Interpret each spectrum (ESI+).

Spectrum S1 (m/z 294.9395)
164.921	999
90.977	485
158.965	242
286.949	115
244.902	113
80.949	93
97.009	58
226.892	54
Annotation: Likely inorganic or metal-containing ion. This scan alone may not settle the call. The spectrum may be mixed. Retention 2095 s. CE 27.5.

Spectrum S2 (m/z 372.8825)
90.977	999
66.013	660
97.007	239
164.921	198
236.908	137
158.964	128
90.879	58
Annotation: Likely inorganic or metal-containing ion. The spectrum may be mixed. Retention 2098 s. CE 27.5.

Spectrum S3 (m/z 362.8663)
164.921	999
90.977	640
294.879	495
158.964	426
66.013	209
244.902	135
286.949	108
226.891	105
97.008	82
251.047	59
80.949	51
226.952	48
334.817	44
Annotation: Likely inorganic or metal-containing ion. The spectrum may be mixed. Retention 2100 s. CE 27.5.

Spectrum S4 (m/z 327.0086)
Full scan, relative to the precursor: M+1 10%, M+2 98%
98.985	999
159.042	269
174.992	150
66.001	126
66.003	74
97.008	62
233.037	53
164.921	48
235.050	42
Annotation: Best ion formula, uncertain: C9H19Cl3O4P+. Retention 2094 s. CE 27.5.

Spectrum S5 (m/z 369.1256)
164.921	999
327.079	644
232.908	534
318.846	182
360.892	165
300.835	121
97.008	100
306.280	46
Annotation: Ion formula C21H22O4P+; adduct and structure open. This scan alone may not settle the call. Some main peaks are unassigned, so the spectrum may be mixed. The spectrum may be mixed. Retention 2098 s. CE 27.5.

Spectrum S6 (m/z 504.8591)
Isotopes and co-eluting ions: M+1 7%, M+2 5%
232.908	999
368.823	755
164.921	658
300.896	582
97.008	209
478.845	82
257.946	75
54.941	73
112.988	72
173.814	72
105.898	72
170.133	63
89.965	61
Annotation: Likely inorganic or metal-containing ion. Retention 2093 s. CE 27.5.

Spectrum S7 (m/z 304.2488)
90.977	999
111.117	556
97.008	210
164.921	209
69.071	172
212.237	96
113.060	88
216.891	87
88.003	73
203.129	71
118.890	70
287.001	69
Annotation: Ion formula C16H34NO4+; adduct and structure open. This scan alone may not settle the call. Some main peaks are unassigned, so the spectrum may be mixed. The spectrum may be mixed. Retention 2093 s. CE 27.5.

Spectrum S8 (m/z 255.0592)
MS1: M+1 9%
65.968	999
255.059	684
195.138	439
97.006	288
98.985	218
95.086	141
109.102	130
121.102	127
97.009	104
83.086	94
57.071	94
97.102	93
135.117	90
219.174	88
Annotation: Formula: undetermined. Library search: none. Retention 2094 s. CE 27.5.

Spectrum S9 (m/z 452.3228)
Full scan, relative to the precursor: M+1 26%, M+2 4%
163.133	999	C8H19O3+
145.123	935	C8H17O2+
155.071	696	C8H11O3+
89.060	559	C4H9O2+
317.197	474
217.107	239	C10H17O5+
157.086	230	C8H13O3+
164.921	213
97.007	176
173.081	155	C8H13O4+
107.071	129	C4H11O3+
101.097	122	C6H13O+
261.134	118
57.071	113	C4H9+
Annotation: [M+NH4]+ of C22H42O8; best candidate, uncertain: Bis[2-(2-butoxyethoxy)ethyl] hexandioate, CCCCOCCOCCOC(=O)CCCCC(=O)OCCOCCOCCCC. Retention 2099 s. CE 27.5.
Candidates for C22H42O8 [M+NH4]+, with the chance of each: Bis[2-(2-butoxyethoxy)ethyl] hexandioate, CCCCOCCOCCOC(=O)CCCCC(=O)OCCOCCOCCCC: 0.69 | something else: 0.31

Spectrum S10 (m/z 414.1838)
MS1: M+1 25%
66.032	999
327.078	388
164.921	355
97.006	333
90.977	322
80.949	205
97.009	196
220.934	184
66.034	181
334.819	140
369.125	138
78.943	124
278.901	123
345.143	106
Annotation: Neutral losses: C2H7N to 369.125. Low-mass fragments fit 66.034 C4H4N+. Formula: undetermined. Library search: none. Retention 2094 s. CE 27.5.

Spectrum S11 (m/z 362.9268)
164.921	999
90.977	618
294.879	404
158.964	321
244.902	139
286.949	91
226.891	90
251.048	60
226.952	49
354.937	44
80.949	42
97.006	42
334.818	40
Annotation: Likely inorganic or metal-containing ion. The spectrum may be mixed. Retention 2094 s. CE 27.5.

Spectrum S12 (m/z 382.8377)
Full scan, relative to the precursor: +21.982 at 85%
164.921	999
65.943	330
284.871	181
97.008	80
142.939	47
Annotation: Likely inorganic or metal-containing ion. Retention 2094 s. CE 27.5.

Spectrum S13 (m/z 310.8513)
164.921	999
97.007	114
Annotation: Likely inorganic or metal-containing ion. Retention 2098 s. CE 27.5.

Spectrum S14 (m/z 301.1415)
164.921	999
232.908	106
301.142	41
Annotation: Ion formula C16H22NaO4+; adduct and structure open. This ion alone may not settle the call. Some main peaks are unassigned, so the spectrum may be mixed. The spectrum may be mixed. Retention 2097 s. CE 27.5.

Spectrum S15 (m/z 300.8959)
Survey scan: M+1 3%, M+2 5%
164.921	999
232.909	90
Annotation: Likely inorganic or metal-containing ion. Retention 2099 s. CE 27.5.

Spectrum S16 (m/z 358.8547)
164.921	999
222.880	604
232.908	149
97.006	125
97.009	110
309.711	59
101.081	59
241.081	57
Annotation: Likely inorganic or metal-containing ion. The spectrum may be mixed. Retention 2092 s. CE 27.5.

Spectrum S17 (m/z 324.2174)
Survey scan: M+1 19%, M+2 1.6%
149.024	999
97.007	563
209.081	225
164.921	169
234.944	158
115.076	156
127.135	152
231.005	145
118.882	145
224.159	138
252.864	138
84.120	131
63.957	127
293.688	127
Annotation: Best ion formula, uncertain: C18H30NO4+. Some main peaks are unassigned, so the spectrum may be mixed. Retention 2099 s. CE 27.5.

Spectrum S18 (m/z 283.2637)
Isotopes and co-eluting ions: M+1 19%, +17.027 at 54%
283.263	999	C18H35O2+ precursor
65.905	538
95.086	416	C7H11+
65.903	336
97.008	293
83.086	293	C6H11+
109.102	270	C8H13+
81.071	246	C6H9+
123.117	241	C9H15+
57.071	220	C4H9+
135.117	209	C10H15+
89.060	193
164.921	178
121.102	174	C9H13+
Annotation: C18H35O2+; most likely C18H34O2 as [M+H]+. No structure assigned. Retention 2097 s. CE 27.5.

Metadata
Source: Homo sapiens
Acquired on: Thermo Q Exactive Orbitrap
Method: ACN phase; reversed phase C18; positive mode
Time: day 19
Extract: ACN phase
Material: Adipocyte spheroids
Treatment: adipogenic differentiation cocktail
Strain: TERT-hWA
Title: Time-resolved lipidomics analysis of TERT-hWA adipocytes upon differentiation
